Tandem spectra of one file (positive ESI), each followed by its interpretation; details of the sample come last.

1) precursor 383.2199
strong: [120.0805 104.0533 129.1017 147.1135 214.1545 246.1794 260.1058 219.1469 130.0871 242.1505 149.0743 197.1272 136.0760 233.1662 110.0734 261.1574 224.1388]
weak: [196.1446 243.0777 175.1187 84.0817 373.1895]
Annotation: Small ions: 136.0760 C8H10NO+, 129.1017 C6H13N2O+. Formula: undetermined. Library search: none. RT = 3.6 min

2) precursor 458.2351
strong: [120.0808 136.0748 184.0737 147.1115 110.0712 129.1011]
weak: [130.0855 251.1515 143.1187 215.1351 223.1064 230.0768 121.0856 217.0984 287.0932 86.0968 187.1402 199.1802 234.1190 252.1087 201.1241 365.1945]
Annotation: Small ions: 110.0712 C5H8N3+, 86.0968 C5H12N+. Formula: undetermined. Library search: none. RT = 3.9 min

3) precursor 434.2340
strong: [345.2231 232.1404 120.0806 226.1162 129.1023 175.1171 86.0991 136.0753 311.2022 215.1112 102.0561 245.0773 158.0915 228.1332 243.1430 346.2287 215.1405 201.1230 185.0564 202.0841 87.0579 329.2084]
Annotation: Small ions: 158.0915 C6H12N3O2+, 136.0753 C8H10NO+, 129.1023 C6H13N2O+. Formula: undetermined. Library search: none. RT = 4.0 min

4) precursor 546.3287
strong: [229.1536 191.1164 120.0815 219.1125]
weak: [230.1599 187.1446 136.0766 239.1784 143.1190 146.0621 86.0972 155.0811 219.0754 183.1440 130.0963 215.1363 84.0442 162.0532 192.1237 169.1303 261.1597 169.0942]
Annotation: Tentative composition C28H44N5O6+. Class: Polypeptides. Estimated probability 0.87. RT = 4.0 min.
Annotated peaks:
- 239.1784: C18H23+
- 229.1536: C11H21N2O3+
- 219.1125: C12H15N2O2+
- 219.0754: C11H11N2O3+
- 155.0811: C7H11N2O2+
- 130.0963: C5H12N3O+
- 84.0442: C4H6NO+

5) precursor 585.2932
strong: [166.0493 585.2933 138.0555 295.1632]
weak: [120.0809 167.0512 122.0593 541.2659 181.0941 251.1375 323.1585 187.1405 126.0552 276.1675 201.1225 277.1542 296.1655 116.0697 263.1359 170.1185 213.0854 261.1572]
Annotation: Small ions: 126.0552 C6H8NO2+. Formula: undetermined. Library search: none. RT = 4.0 min

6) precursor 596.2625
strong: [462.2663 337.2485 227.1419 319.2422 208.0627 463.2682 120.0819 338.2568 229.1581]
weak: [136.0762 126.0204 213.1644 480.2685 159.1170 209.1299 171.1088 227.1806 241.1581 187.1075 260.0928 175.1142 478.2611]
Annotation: Small ions: 159.1170 C12H15+. Formula: undetermined. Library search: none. RT = 4.2 min

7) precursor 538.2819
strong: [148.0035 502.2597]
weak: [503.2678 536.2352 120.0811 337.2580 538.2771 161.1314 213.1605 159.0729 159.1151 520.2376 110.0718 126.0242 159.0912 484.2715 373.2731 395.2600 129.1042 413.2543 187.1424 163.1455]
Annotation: Small ions: 161.1314 C12H17+, 159.0912 C10H11N2+. Formula: undetermined. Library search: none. RT = 4.2 min

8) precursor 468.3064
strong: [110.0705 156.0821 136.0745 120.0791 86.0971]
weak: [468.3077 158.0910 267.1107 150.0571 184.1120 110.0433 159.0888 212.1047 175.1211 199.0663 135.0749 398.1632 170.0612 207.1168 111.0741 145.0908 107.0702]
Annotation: C24H42N3O6+; most likely C24H41N3O6 as [M+H]+. No structure assigned. A better scan would help confirm this. Estimated probability 0.70. RT = 4.3 min.
Annotated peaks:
- 468.3077: precursor
- 207.1168: C16H15+
- 184.1120: C13H14N+
- 136.0745: C8H10NO+
- 110.0705: C5H8N3+
- 107.0702: C4H11O3+
- 86.0971: C5H12N+

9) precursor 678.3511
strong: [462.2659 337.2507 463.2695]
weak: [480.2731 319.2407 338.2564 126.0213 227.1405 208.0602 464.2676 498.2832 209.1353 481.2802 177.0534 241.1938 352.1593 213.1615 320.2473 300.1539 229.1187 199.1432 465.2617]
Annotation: C32H56NO12S+; most likely C32H55NO12S as [M+H]+. No structure assigned. RT = 4.3 min

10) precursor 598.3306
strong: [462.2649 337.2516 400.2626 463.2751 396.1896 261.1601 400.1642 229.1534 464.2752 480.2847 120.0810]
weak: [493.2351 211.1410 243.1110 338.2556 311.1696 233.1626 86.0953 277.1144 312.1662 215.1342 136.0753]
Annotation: Small ions: 136.0753 C8H10NO+. Formula: undetermined. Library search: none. RT = 4.4 min

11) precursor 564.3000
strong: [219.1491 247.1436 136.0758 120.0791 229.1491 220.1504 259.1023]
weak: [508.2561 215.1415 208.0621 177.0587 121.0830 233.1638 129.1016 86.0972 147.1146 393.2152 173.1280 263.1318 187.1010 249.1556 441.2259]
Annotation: Tentative composition C27H42N5O8+. Estimated probability 0.87. RT = 4.5 min.
Annotated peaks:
- 393.2152: C24H29N2O3+
- 259.1023: C9H15N4O5+
- 249.1556: C9H21N4O4+
- 247.1436: C14H19N2O2+
- 233.1638: C14H21N2O+
- 219.1491: C13H19N2O+
- 208.0621: C11H6N5+
- 173.1280: C8H17N2O2+
- 136.0758: C8H10NO+
- 129.1016: C6H13N2O+

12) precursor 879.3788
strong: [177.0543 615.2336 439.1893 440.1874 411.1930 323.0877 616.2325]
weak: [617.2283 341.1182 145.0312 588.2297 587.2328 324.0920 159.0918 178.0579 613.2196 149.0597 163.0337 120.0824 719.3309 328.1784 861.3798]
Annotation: C48H55N4O12+; most likely C48H54N4O12 as [M+H]+. No structure assigned. Estimated probability 0.70. RT = 4.7 min.
Annotated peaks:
- 719.3309: C43H47N2O8+
- 617.2283: C37H33N2O7+
- 616.2325: C38H34NO7+
- 613.2196: C39H33O7+
- 587.2328: C28H35N4O10+
- 440.1874: C16H30N3O11+
- 341.1182: C11H21N2O10+
- 323.0877: C14H15N2O7+
- 177.0543: C10H9O3+
- 163.0337: C4H7N2O5+
- 159.0918: C10H11N2+
- 149.0597: C9H9O2+

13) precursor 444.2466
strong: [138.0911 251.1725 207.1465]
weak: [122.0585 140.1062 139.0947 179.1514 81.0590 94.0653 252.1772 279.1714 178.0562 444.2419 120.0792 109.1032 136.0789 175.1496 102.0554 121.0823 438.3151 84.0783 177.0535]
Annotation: Small ions: 138.0911 C8H12NO+, 94.0653 C6H8N+. Formula: undetermined. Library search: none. RT = 5.1 min

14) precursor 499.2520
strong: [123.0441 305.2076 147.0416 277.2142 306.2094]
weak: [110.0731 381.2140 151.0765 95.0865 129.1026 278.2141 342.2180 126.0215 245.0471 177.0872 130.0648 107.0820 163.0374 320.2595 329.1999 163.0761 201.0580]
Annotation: Ion formula C25H39O10+; adduct and structure open. A better scan would help confirm this. RT = 5.4 min

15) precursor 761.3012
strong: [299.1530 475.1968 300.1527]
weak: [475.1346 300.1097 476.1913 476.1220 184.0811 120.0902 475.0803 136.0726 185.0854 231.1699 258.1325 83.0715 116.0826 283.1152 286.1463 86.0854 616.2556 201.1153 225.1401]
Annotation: [M+H]+ of C39H44N4O12; a weak lead is Bilirubin glucuronide, C=CC1=C(C)C(=Cc2[nH]c(Cc3[nH]c(C=C4NC(=O)C(C)=C4C=C)c(C)c3CCC(=O)O)c(CCC(=O)OC3OC(C(=O)O)C(O)C(O)C3O)c2C)NC1=O or something close to it. A better scan would help confirm this. Estimated probability 0.52. RT = 5.7 min.
Annotated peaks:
- 476.1913: C24H30NO9+
- 475.1346: C22H23N2O10+
- 300.1097: C16H16N2O4+•
- 299.1530: C21H19N2+
- 184.0811: C5H14NO6+
Candidates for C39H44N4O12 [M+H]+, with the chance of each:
- Bilirubin glucuronide, C=CC1=C(C)C(=Cc2[nH]c(Cc3[nH]c(C=C4NC(=O)C(C)=C4C=C)c(C)c3CCC(=O)O)c(CCC(=O)OC3OC(C(=O)O)C(O)C(O)C3O)c2C)NC1=O, p=21%
- mono(glucosyluronic acid)bilirubin, C=CC1=C(C)C(=Cc2[nH]c(Cc3[nH]c(C=C4NC(=O)C(C)=C4C=C)c(C)c3CCC(=O)OC3OC(C(=O)O)C(O)C(O)C3O)c(CCC(=O)O)c2C)NC1=O, p=19%
- C=CC1=C(C)C(=Cc2[nH]c(Cc3[nH]c(C=C4NC(=O)C(C)=C4C=C)c(C)c3CCC(=O)O)c(CCC(=O)OC3C(O)C(O)OC(C(=O)O)C3O)c2C)NC1=O, p=3%
- C=CC1=C(C)C(=Cc2[nH]c(Cc3[nH]c(C=C4NC(=O)C(C)=C4C=C)c(C)c3CCC(=O)O)c(CCC(=O)OC3C(O)OC(C(=O)O)C(O)C3O)c2C)NC1=O, p=3%
- not listed, p=54%

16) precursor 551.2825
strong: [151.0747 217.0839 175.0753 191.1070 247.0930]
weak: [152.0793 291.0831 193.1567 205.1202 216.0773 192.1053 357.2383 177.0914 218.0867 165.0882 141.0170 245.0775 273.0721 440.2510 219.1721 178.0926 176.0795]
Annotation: Tentative composition C29H43O10+. A better scan would help confirm this. Estimated probability 0.90. RT = 5.7 min.
Annotated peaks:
- 191.1070: C12H15O2+
- 177.0914: C11H13O2+
- 175.0753: C11H11O2+
- 151.0747: C9H11O2+
- 141.0170: C6H5O4+

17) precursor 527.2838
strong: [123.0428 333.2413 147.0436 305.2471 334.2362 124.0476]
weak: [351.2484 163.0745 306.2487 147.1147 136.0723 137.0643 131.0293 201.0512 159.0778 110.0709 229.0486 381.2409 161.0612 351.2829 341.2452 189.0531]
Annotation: Small ions: 110.0709 C5H8N3+. Formula: undetermined. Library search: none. RT = 5.8 min

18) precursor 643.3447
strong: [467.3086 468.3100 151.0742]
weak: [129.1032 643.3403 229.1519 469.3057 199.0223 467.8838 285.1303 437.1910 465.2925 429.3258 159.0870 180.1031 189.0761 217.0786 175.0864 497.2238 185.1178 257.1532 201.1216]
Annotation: Tentative composition C34H52NaO10+. A better scan would help confirm this. RT = 6.0 min

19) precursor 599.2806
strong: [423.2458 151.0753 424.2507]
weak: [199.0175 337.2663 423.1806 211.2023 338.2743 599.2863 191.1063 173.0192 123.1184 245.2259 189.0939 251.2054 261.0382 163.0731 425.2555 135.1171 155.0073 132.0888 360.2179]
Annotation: Tentative composition C31H44NaO10+. A better scan would help confirm this. Much of the strong signal is not assigned to this ion. RT = 6.0 min

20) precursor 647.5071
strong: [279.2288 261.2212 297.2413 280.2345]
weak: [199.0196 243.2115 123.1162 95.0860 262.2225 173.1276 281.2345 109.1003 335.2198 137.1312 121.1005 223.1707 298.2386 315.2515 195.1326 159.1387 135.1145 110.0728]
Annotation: Tentative composition C36H71O9+. Much of the strong signal is not assigned to this ion. RT = 6.2 min

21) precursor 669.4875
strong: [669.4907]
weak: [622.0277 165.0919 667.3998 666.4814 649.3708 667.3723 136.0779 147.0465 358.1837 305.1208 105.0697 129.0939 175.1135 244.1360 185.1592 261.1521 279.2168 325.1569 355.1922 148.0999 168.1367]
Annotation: Tentative composition C36H70NaO9+. This ion alone may not settle the call. RT = 6.2 min

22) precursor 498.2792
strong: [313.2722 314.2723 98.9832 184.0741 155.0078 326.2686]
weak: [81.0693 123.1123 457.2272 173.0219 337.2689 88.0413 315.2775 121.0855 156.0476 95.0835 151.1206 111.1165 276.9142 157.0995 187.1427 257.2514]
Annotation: Likely the lipid LPS 16:0 (C22H44NO9P, [M+H]+). Estimated probability 0.76. RT = 6.4 min.
Annotated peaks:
- 326.2686: C19H36NO3+
- 313.2722: C19H37O3+
- 121.0855: C5H13O3+
- 111.1165: C8H15+
- 98.9832: H4O4P+
- 81.0693: C6H9+

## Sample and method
Organism: Mus musculus
Instrument: maXis
Treatment: gavage of Glycocholic acid
Health: healthy
Extract: methanol-water (7:3)
Method: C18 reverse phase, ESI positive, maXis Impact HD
Material: caecum
Background: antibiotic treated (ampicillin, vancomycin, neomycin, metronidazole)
Data set: Antibiotic Mice All Tissue
Tags: Antibiotics, Bile Acids, Mice tissue
